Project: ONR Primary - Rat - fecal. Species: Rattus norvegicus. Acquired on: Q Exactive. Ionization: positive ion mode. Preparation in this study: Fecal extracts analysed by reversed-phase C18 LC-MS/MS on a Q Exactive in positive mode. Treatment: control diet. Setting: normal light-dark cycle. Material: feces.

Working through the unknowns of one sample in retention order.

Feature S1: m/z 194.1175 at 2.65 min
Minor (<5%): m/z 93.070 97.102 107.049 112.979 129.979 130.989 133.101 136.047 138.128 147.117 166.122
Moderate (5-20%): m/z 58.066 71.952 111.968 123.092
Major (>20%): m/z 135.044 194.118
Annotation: [M]+ of C11H16NO2; a weak lead is (4-carboxyphenyl)methyl-trimethylazanium, C[N+](C)(C)Cc1ccc(C(=O)O)cc1 or something close to it.
Possible structures for C11H16NO2 [M]+ (probability): (4-carboxyphenyl)methyl-trimethylazanium, C[N+](C)(C)Cc1ccc(C(=O)O)cc1 (0.47) | (3-carboxyphenyl)methyl-trimethylazanium, C[N+](C)(C)Cc1cccc(C(=O)O)c1 (0.06) | none of these (0.47)
Annotated peaks: 58.066 C3H8N+ | 135.044 C8H7O2+ loss of C3H9N | 194.118 C11H16NO2+ (precursor)

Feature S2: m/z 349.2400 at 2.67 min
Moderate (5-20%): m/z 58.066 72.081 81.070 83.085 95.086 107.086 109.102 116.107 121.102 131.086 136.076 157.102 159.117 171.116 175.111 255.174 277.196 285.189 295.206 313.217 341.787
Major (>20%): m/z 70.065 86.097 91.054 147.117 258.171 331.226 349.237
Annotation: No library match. No confident formula. Fragments with one fitting formula: 171.116 C13H15+, 159.117 C12H15+, 157.102 C12H13+, 147.117 C11H15+, 136.076 C8H10NO+, 131.086 C10H11+, 121.102 C9H13+, 116.107 C6H14NO+, 109.102 C8H13+, 107.086 C8H11+, 95.086 C7H11+, 91.054 C7H7+, 86.097 C5H12N+, 83.085 C6H11+, 81.070 C6H9+, 72.081 C4H10N+, 70.065 C4H8N+, 58.066 C3H8N+.

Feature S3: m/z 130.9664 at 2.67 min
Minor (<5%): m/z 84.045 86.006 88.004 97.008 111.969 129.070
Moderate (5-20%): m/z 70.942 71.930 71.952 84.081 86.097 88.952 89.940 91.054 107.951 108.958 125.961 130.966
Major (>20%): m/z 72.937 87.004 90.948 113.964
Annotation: Reads as inorganic or metal-containing ion.

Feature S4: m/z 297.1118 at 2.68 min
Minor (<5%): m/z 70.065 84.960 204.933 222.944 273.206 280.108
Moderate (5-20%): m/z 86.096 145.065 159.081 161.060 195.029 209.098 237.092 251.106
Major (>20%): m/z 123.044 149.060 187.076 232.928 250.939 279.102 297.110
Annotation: Possibly a dimer of the ion at 149.060. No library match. Tentative formulas, best first: C18H17O4+, score 0.91. If C18H17O4+: main product ions: 279.102 C18H15O3+, 251.106 C17H15O2+, 237.092 C16H13O2+, 187.076 C12H11O2+, 161.060 C10H9O2+, 159.081 C11H11O+, 149.060 C9H9O2+, 145.065 C10H9O+, 123.044 C7H7O2+. Precursor loses H2O to 279.102.

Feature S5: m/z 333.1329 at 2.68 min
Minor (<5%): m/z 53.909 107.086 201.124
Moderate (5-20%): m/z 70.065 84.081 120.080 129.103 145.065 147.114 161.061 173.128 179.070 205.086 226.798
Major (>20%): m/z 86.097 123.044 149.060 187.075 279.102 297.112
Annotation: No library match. No confident formula. Precursor loses 2 H2O to 297.112, 3 H2O to 279.102, C6H10O4 to 187.075. Fragments with one fitting formula: 129.103 C6H13N2O+, 123.044 C7H7O2+, 120.080 C8H10N+, 86.097 C5H12N+, 84.081 C5H10N+, 70.065 C4H8N+.

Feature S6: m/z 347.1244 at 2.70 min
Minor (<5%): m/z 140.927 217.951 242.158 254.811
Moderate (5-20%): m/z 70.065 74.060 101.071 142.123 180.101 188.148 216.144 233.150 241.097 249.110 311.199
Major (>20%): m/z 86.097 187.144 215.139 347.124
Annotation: Ion formula probably C17H19N2O6+. This scan alone may not settle the call.

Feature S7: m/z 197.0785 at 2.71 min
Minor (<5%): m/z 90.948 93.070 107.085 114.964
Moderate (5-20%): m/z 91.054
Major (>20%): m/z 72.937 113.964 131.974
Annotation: Reads as inorganic or metal-containing ion.

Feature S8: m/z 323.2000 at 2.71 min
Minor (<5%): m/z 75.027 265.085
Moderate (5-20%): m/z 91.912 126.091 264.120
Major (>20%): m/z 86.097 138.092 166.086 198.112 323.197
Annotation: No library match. No confident formula. Fragments with one fitting formula: 86.097 C5H12N+.

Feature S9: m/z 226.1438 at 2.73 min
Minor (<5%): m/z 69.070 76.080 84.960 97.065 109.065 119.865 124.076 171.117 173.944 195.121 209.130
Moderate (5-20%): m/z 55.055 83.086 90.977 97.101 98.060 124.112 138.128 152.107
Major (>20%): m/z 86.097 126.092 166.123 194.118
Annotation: Ion C12H20NO3+, likely [M+H]+ of C12H19NO3; structure open.
Annotated peaks: 55.055 C4H7+ | 83.086 C6H11+ | 86.097 C5H12N+ | 97.101 C7H13+ | 98.060 C5H8NO+ | 124.112 C8H14N+ | 126.092 C7H12NO+ | 138.128 C9H16N+ loss of C3H4O3 | 152.107 C9H14NO+ loss of C3H6O2 | 166.123 C10H16NO+ loss of C2H4O2 | 194.118 C11H16NO2+ loss of CH4O

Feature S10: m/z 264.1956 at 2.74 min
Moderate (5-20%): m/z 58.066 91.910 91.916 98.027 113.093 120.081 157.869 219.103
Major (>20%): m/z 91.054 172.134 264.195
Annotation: Ion C16H26NO2+, likely [M+H]+ of C16H25NO2; structure open.
Annotated peaks: 58.066 C3H8N+ | 91.054 C7H7+ | 120.081 C8H10N+ | 172.134 C9H18NO2+ loss of C7H8 | 264.195 C16H26NO2+ (precursor)

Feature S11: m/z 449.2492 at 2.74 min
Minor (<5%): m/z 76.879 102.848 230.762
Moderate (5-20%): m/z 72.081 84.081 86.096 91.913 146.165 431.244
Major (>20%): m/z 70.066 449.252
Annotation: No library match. No confident formula. Fragments with one fitting formula: 146.165 C7H20N3+, 86.096 C5H12N+, 84.081 C5H10N+, 72.081 C4H10N+, 70.066 C4H8N+.

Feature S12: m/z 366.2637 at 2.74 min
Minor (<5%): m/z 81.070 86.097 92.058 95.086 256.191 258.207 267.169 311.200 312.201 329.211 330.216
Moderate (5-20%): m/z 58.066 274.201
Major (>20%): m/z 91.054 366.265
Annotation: Ion formula probably C21H36NO4+.
Annotated peaks: 58.066 C3H8N+ | 91.054 C7H7+ | 256.191 C14H26NO3+ | 258.207 C14H28NO3+ | 274.201 C14H28NO4+ loss of C7H8 | 366.265 C21H36NO4+ (precursor)

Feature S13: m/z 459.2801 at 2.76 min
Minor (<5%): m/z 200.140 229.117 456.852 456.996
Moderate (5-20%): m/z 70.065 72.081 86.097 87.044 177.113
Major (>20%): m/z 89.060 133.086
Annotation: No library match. No confident formula. Fragments with one fitting formula: 133.086 C6H13O3+, 89.060 C4H9O2+, 87.044 C4H7O2+, 86.097 C5H12N+, 72.081 C4H10N+, 70.065 C4H8N+.

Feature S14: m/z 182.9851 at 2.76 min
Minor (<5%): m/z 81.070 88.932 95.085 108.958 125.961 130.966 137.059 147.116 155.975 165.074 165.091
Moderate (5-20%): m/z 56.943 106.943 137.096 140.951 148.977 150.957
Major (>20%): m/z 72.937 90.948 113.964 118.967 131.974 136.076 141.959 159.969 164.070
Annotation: Reads as inorganic or metal-containing ion.

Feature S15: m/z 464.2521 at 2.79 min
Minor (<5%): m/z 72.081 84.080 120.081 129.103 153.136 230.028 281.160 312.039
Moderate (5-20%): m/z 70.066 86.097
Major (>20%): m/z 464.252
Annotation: Ion C25H35N3NaO4+, likely [M+Na]+ of C25H35N3O4; structure open. Another ion of the same compound would help confirm this.
Annotated peaks: 70.066 C4H8N+ | 72.081 C4H10N+ | 84.080 C5H10N+ | 86.097 C5H12N+ | 120.081 C8H10N+ | 129.103 C6H13N2O+ | 153.136 C7H18N2Na+ | 464.252 C25H35N3NaO4+ (precursor)

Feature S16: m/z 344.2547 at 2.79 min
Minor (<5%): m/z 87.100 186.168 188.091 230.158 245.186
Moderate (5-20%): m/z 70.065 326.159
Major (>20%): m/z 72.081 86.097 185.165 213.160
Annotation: [M+H]+ of C17H33N3O4; a weak lead is Val-Leu-Ile, CCC(C)C(NC(=O)C(CC(C)C)NC(=O)C(N)C(C)C)C(=O)O or something close to it. Class: Polypeptides.
Possible structures for C17H33N3O4 [M+H]+ (probability): Val-Ile-Ile, CCC(C)C(NC(=O)C(NC(=O)C(N)C(C)C)C(C)CC)C(=O)O (0.06) | Val-Ile-Leu, CCC(C)C(NC(=O)C(N)C(C)C)C(=O)NC(CC(C)C)C(=O)O (0.04) | Val-Leu-Ile, CCC(C)C(NC(=O)C(CC(C)C)NC(=O)C(N)C(C)C)C(=O)O (0.03) | none of these (0.87)
Annotated peaks: 70.065 C4H8N+ | 72.081 C4H10N+ | 86.097 C5H12N+ | 185.165 C10H21N2O+ | 213.160 C11H21N2O2+ | 245.186 C12H25N2O3+ loss of C5H9NO

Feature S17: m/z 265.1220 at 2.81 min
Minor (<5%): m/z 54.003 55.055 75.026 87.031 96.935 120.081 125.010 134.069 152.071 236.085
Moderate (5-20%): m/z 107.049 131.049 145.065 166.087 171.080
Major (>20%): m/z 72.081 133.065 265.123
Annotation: Composition C18H17O2+; not identified further. This scan alone may not settle the call.
Annotated peaks: 55.055 C4H7+ | 107.049 C7H7O+ | 131.049 C9H7O+ | 133.065 C9H9O+ | 145.065 C10H9O+ | 171.080 C12H11O+ loss of C6H6O | 265.123 C18H17O2+ (precursor)

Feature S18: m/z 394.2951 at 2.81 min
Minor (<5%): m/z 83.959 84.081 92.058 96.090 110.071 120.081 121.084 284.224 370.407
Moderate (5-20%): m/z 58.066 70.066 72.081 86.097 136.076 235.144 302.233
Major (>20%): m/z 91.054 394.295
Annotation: Ion formula probably C23H40NO4+.
Annotated peaks: 58.066 C3H8N+ | 70.066 C4H8N+ | 72.081 C4H10N+ | 84.081 C5H10N+ | 86.097 C5H12N+ | 91.054 C7H7+ | 120.081 C8H10N+ | 136.076 C8H10NO+ | 302.233 C16H32NO4+ loss of C7H8 | 394.295 C23H40NO4+ (precursor)

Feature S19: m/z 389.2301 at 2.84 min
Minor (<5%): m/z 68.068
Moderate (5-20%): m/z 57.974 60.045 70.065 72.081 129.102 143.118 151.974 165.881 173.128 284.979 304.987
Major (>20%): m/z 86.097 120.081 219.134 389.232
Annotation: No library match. No confident formula. Fragments with one fitting formula: 143.118 C7H15N2O+, 120.081 C8H10N+, 86.097 C5H12N+, 72.081 C4H10N+, 70.065 C4H8N+, 60.045 C2H6NO+.
